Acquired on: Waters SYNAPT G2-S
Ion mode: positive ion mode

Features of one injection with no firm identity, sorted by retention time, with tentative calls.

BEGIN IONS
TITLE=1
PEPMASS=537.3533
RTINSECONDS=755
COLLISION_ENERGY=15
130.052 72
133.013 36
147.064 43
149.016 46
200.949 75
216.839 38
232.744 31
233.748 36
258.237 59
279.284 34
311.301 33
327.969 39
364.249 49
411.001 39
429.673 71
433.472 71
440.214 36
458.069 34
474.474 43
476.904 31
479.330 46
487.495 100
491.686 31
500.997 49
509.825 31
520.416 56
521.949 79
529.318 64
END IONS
Tentative composition C29H54KO6+. Another ion of the same compound would help confirm this. Some main peaks are unassigned, so the spectrum may be mixed.

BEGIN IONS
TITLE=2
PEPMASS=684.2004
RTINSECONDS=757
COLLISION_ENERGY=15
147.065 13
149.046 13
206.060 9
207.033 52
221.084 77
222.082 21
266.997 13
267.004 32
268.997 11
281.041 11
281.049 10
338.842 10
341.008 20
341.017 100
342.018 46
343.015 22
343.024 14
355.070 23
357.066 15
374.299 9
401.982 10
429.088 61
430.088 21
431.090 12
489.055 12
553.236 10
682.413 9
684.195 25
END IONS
Likely siloxane background ion. (p = 0.95)

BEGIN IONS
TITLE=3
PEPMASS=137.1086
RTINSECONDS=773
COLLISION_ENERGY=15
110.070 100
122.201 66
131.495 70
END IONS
Tentative composition C8H13N2+. This scan alone may not settle the call. Some main peaks are unassigned, so the spectrum may be mixed. The spectrum may be mixed.

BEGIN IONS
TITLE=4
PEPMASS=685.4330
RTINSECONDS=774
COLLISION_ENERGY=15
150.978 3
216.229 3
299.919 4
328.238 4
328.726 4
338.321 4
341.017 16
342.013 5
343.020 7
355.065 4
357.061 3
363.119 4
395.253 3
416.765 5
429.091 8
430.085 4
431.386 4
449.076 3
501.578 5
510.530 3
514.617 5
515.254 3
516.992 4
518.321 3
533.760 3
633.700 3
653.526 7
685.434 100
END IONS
Tentative composition C42H63NaO4P+. Another ion of the same compound would help confirm this.

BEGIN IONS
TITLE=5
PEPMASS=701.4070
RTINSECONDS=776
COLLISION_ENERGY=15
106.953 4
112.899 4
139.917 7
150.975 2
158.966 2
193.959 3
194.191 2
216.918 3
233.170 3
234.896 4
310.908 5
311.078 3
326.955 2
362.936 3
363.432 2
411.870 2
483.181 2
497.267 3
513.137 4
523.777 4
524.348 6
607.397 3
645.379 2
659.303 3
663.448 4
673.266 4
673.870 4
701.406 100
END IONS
Tentative composition C42H63KO4P+. Another ion of the same compound would help confirm this.

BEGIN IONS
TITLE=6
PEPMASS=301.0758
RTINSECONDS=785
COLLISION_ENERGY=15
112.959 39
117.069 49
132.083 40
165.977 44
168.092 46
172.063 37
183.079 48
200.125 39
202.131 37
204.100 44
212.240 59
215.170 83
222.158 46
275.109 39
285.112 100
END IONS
The ion is C18H15NaOP+. Another ion of the same compound would help confirm this. Some main peaks are unassigned, so the spectrum may be mixed. The spectrum may be mixed.

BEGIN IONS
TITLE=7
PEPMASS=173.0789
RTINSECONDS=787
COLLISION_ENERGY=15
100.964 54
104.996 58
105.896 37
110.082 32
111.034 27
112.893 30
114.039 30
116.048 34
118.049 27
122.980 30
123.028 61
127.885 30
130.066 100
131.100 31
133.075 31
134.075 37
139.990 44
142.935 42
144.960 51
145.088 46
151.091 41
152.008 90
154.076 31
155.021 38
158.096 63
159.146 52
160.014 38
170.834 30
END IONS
Low-mass fragments fit 118.049 C4H8NO3+. Formula: undetermined. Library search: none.

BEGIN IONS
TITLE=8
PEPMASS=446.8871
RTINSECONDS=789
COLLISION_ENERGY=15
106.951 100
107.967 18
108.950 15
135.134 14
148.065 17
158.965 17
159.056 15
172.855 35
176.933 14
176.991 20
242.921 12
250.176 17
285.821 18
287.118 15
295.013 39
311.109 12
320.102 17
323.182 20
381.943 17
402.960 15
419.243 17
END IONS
Likely inorganic or metal-containing ion. This scan alone may not settle the call. (p = 0.78)

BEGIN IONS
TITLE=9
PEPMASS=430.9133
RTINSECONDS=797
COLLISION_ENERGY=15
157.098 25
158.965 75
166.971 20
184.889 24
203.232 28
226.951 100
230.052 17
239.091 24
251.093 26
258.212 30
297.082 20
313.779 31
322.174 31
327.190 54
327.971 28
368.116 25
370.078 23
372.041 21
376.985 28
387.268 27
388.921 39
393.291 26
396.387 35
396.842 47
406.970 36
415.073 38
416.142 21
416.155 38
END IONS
Likely salt cluster ion: C6O6F9Na4+. This scan alone may not settle the call. (p = 0.89)

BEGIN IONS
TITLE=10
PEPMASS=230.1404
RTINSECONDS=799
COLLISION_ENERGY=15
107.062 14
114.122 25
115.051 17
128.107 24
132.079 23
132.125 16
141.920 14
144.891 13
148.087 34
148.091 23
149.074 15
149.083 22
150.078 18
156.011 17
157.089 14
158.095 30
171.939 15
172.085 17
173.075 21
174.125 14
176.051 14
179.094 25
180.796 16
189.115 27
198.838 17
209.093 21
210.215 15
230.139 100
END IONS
Tentative composition C12H16N5+. The call may need more than this one scan. Some main peaks are unassigned, so the spectrum may be mixed.

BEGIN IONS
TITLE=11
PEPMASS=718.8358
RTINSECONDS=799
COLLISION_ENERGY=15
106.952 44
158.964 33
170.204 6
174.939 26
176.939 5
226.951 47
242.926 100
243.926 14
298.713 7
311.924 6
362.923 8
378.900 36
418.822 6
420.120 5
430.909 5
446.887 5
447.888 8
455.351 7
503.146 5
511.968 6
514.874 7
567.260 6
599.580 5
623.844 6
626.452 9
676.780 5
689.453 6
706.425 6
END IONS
Likely salt cluster ion: C10H10O20Na10K+. (p = 0.83)

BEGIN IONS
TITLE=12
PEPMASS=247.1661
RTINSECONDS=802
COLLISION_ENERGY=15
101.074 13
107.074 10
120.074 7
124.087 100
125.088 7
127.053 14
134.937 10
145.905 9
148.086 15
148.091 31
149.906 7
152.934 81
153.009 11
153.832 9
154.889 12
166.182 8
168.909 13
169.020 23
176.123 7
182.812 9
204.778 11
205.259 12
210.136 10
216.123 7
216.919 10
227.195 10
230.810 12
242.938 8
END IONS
The ion is C12H19N6+. This scan alone may not settle the call. Some main peaks are unassigned, so the spectrum may be mixed.

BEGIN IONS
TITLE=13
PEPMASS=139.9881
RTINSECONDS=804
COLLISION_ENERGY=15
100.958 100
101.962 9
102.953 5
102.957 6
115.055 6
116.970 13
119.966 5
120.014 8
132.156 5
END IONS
Likely inorganic or metal-containing ion. (p = 0.80) The spectrum may be mixed.

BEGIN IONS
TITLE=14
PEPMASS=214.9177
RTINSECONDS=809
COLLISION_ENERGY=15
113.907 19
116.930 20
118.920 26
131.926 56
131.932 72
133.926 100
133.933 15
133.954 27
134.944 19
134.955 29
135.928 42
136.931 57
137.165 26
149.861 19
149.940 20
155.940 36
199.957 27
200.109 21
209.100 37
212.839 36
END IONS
Likely inorganic or metal-containing ion. This scan alone may not settle the call. (p = 0.78)

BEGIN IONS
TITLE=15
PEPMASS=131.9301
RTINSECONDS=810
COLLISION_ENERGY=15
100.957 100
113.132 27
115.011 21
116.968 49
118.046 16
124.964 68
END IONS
Likely inorganic or metal-containing ion. This scan alone may not settle the call. (p = 0.77)
